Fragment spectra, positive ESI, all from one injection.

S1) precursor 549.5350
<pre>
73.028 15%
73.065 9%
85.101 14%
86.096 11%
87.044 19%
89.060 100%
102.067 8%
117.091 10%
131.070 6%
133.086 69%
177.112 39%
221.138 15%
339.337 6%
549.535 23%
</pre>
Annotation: Low-mass fragments fit 131.070 C6H11O3+, 117.091 C6H13O2+, 89.060 C4H9O2+, 87.044 C4H7O2+, 86.096 C5H12N+, 85.101 C6H13+, 73.065 C4H9O+, 73.028 C3H5O2+. Commonly read as 89.060 (polyethylene glycol unit), though other structures fit. The spectrum may be mixed. It comes off at 349 s. Energy setting: 35.

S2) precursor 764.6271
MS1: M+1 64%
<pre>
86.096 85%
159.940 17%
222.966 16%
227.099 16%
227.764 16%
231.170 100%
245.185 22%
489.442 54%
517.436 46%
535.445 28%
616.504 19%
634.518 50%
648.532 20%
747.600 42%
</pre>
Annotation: Neutral losses: NH3 to 747.600. Low-mass fragments fit 86.096 C5H12N+. Commonly read as 86.096 (leucine or isoleucine immonium), though other structures fit. It comes off at 350 s. Energy setting: 35.

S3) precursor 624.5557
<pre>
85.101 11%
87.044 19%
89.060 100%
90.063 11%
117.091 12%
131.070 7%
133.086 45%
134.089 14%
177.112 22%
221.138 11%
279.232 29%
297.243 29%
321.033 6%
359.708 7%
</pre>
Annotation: Low-mass fragments fit 131.070 C6H11O3+, 117.091 C6H13O2+, 89.060 C4H9O2+, 87.044 C4H7O2+, 85.101 C6H13+. Commonly read as 89.060 (polyethylene glycol unit), though other structures fit. The spectrum may be mixed. It comes off at 350 s. Energy setting: 35.

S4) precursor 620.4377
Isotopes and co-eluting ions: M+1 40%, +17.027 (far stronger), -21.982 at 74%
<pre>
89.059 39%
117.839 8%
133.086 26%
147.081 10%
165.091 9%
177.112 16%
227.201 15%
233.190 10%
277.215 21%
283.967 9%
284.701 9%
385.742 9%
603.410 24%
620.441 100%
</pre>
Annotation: Neutral losses: NH3 to 603.410. Low-mass fragments fit 165.091 C10H13O2+, 89.059 C4H9O2+. Commonly read as 89.059 (polyethylene glycol unit), though other structures fit. It comes off at 350 s. Energy setting: 35.

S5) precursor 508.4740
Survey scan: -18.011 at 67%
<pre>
89.060 30%
98.865 11%
100.898 11%
133.086 33%
177.111 11%
207.044 10%
221.764 11%
262.253 100% = C18H32N+
264.268 33% = C18H34N+
318.825 11%
396.469 11%
422.381 13%
490.462 19% = C32H60NO2+ (H2O lost)
491.431 12%
</pre>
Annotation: A weak lead: Cer 32:2;O2, C32H61NO3, [M+H]+. A better scan would help confirm this. Confidence 0.66. It comes off at 351 s. Energy setting: 35.

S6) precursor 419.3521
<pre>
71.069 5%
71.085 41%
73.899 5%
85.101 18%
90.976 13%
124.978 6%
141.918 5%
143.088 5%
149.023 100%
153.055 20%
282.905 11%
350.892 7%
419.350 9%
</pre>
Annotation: Tentative composition C27H47O3+. A better scan would help confirm this. It comes off at 351 s. Energy setting: 35.

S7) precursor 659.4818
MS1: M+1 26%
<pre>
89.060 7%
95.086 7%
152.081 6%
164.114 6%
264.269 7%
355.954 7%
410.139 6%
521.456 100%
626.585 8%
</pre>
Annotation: Low-mass fragments fit 152.081 C7H10N3O+, 95.086 C7H11+, 89.060 C4H9O2+. It comes off at 351 s. Energy setting: 35.

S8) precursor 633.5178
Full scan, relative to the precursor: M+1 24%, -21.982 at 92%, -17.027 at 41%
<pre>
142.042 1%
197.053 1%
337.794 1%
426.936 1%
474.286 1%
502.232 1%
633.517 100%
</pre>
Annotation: Tentative composition C36H70N2NaO5+. This ion alone may not settle the call. It comes off at 351 s. Energy setting: 35.

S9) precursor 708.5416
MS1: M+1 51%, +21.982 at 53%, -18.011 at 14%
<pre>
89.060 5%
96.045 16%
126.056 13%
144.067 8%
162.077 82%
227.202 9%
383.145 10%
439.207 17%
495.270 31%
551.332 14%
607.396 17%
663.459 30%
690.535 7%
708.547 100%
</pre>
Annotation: Low-mass fragments fit 162.077 C7H8N5+, 96.045 C5H6NO+, 89.060 C4H9O2+. It comes off at 351 s. Energy setting: 35.

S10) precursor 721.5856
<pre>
86.097 9% = C5H12N+
106.043 6%
135.081 6% = C9H11O+
184.074 100% = C12H10NO+
</pre>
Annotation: Tentative composition C39H82N2O7P+. A better scan would help confirm this. Confidence 0.73. It comes off at 352 s. Energy setting: 35.

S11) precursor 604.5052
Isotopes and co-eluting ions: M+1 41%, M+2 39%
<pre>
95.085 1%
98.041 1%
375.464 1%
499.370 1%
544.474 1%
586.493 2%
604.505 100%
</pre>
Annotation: Neutral losses: H2O to 586.493. Low-mass fragments fit 95.085 C7H11+. It comes off at 352 s. Energy setting: 35.

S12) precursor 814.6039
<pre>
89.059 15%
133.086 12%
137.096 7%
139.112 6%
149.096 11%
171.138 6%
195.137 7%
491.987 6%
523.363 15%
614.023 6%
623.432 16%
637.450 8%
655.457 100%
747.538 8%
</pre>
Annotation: Low-mass fragments fit 171.138 C10H19O2+, 149.096 C10H13O+, 139.112 C9H15O+, 137.096 C9H13O+, 89.059 C4H9O2+. The spectrum may be mixed. It comes off at 352 s. Energy setting: 35.

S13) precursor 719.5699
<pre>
89.060 16%
103.946 8%
125.000 10% = C2H6O4P+
133.086 13%
141.175 8%
184.074 100% = C12H10NO+
243.964 8%
248.272 7%
459.159 9%
461.299 8%
524.024 7%
597.632 8%
716.292 9%
719.565 12% = C39H80N2O7P+ precursor
</pre>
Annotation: Likely formula C39H79N2O7P ([M+H]+, ion C39H80N2O7P+). A better scan would help confirm this. Confidence 0.81. It comes off at 353 s. Energy setting: 35.

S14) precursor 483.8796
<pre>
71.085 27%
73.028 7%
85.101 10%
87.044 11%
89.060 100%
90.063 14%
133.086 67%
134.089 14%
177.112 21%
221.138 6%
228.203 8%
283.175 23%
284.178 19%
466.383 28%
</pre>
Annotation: Low-mass fragments fit 89.060 C4H9O2+, 87.044 C4H7O2+, 85.101 C6H13+, 73.028 C3H5O2+, 71.085 C5H11+. Commonly read as 89.060 (polyethylene glycol unit), though other structures fit. The spectrum may be mixed. It comes off at 353 s. Energy setting: 35.

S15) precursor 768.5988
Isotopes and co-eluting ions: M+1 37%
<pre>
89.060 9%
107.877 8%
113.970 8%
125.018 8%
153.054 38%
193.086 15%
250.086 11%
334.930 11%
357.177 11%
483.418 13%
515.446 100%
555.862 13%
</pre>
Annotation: Low-mass fragments fit 153.054 C8H9O3+, 89.060 C4H9O2+. It comes off at 354 s. Energy setting: 35.

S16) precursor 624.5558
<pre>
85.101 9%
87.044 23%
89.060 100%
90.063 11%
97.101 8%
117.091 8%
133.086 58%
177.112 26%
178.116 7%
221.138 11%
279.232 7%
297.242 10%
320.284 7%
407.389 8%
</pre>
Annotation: Low-mass fragments fit 117.091 C6H13O2+, 97.101 C7H13+, 89.060 C4H9O2+, 87.044 C4H7O2+, 85.101 C6H13+. Commonly read as 89.060 (polyethylene glycol unit), though other structures fit. The spectrum may be mixed. It comes off at 354 s. Energy setting: 35.

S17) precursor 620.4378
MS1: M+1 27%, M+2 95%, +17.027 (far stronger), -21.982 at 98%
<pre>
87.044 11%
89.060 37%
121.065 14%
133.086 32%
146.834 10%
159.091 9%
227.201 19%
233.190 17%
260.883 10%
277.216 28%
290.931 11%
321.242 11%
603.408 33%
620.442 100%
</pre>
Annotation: Low-mass fragments fit 159.091 C10H11N2+, 121.065 C8H9O+, 89.060 C4H9O2+, 87.044 C4H7O2+. Commonly read as 159.091 (tryptophan immonium), 89.060 (polyethylene glycol unit), though other structures fit. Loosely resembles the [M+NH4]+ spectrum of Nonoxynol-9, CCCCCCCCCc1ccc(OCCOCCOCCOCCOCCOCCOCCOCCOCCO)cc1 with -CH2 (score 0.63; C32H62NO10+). It comes off at 355 s. Energy setting: 35.

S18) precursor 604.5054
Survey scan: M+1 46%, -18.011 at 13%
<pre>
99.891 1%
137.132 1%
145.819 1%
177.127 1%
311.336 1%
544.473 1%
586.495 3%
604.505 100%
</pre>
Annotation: Neutral losses: H2O to 586.495. Tentative formulas, best first: C36H66N3O4+, score 0.66. Top candidate: [M+H]+ of C36H65N3O4. Assuming C36H66N3O4+: peaks explained: 586.495 C36H64N3O3+, 544.473 C35H62NO3+, 177.127 C12H17O+, 137.132 C10H17+. It comes off at 355 s. Energy setting: 35.

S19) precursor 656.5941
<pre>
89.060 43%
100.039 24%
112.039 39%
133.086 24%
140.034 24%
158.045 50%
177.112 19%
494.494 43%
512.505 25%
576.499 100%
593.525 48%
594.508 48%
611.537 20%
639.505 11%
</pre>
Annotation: Low-mass fragments fit 158.045 C6H8NO4+, 140.034 C6H6NO3+, 112.039 C5H6NO2+, 100.039 C4H6NO2+, 89.060 C4H9O2+. Commonly read as 89.060 (polyethylene glycol unit), though other structures fit. The spectrum may be mixed. It comes off at 356 s. Energy setting: 35.

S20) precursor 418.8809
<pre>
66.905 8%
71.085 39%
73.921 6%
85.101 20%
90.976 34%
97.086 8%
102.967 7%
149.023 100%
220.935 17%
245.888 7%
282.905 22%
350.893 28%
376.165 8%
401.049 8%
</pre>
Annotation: Low-mass fragments fit 85.101 C6H13+, 71.085 C5H11+. The spectrum may be mixed. It comes off at 356 s. Energy setting: 35.

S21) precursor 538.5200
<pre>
71.085 16% = C5H11+
89.060 91%
133.086 70%
147.069 18%
200.953 18%
247.736 16%
254.772 17%
256.263 50% = C16H34NO+
265.254 19%
282.279 28% = C18H36NO+
283.263 27% = C18H35O2+
388.284 19%
433.198 17%
520.509 100% = C34H66NO2+ (H2O lost)
</pre>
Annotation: Tentative composition C34H68NO3+. Confidence 0.89. The spectrum may be mixed. It comes off at 356 s. Energy setting: 35.

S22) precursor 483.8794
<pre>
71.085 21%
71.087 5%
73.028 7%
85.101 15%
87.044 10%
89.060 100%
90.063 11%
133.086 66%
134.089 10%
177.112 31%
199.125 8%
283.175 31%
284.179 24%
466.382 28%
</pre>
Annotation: Low-mass fragments fit 89.060 C4H9O2+, 87.044 C4H7O2+, 85.101 C6H13+, 73.028 C3H5O2+, 71.085 C5H11+. Commonly read as 89.060 (polyethylene glycol unit), though other structures fit. The spectrum may be mixed. It comes off at 356 s. Energy setting: 35.

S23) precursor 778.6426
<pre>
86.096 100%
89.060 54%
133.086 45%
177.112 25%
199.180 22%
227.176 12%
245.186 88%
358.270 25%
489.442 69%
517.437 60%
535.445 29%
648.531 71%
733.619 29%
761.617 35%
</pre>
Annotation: Neutral losses: NH3 to 761.617. Low-mass fragments fit 89.060 C4H9O2+, 86.096 C5H12N+. Commonly read as 89.060 (polyethylene glycol unit), 86.096 (leucine or isoleucine immonium), though other structures fit. The spectrum may be mixed. It comes off at 356 s. Energy setting: 35.

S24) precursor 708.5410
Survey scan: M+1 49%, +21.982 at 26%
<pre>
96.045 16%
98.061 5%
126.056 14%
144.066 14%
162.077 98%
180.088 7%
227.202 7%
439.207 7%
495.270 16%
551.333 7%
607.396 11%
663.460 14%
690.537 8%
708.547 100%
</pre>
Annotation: Low-mass fragments fit 162.077 C7H8N5+, 98.061 C5H8NO+, 96.045 C5H6NO+. It comes off at 357 s. Energy setting: 35.

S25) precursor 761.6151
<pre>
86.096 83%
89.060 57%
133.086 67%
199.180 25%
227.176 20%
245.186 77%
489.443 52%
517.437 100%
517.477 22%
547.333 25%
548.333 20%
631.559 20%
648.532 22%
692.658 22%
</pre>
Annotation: Low-mass fragments fit 89.060 C4H9O2+, 86.096 C5H12N+. Commonly read as 89.060 (polyethylene glycol unit), 86.096 (leucine or isoleucine immonium), though other structures fit. The spectrum may be mixed. It comes off at 357 s. Energy setting: 35.

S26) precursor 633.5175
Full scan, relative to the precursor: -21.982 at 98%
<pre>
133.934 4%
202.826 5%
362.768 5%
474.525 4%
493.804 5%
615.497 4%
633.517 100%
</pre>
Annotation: Tentative composition C36H70N2NaO5+. This ion alone may not settle the call. It comes off at 358 s. Energy setting: 35.

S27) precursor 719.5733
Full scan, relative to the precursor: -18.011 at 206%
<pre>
86.097 11% = C5H12N+
89.060 5%
91.084 2%
104.107 3%
125.001 7% = C2H6O4P+
133.087 3%
155.176 2%
177.113 4%
177.800 2%
184.074 100% = C12H10NO+
629.017 3%
706.140 3%
719.575 13% = C39H80N2O7P+ precursor
</pre>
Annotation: Likely formula C39H79N2O7P ([M+H]+, ion C39H80N2O7P+). A better scan would help confirm this. Confidence 0.75. It comes off at 358 s. Energy setting: 35.

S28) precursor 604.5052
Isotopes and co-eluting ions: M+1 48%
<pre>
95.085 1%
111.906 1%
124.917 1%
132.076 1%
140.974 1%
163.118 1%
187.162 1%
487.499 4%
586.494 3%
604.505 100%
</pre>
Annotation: Neutral losses: H2O to 586.494. Tentative formulas, best first: C36H66N3O4+, score 0.71; C34H71NO5P+, score 0.16. Top candidate: [M+H]+ of C36H65N3O4. Assuming C36H66N3O4+: fragments: 586.494 C36H64N3O3+, 487.499 C33H63N2+, 132.076 C4H10N3O2+, 95.085 C7H11+. It comes off at 359 s. Energy setting: 35.

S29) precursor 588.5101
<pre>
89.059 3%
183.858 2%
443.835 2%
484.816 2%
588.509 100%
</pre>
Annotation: Reads as inorganic or metal-containing ion. Confidence 0.65. It comes off at 359 s. Energy setting: 35.

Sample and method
Source: Homo sapiens
MS platform: Obitrap ID-X Tribrid
Study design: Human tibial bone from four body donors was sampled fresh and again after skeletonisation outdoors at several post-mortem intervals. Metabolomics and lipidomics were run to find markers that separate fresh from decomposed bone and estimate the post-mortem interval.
Sample metadata: time: 834 days post-mortem; decomposition stage: Skeletonised; material: tibial bone; method: reversed-phase C18, positive ESI, lipidomics; clinical group: deceased body donor
Study: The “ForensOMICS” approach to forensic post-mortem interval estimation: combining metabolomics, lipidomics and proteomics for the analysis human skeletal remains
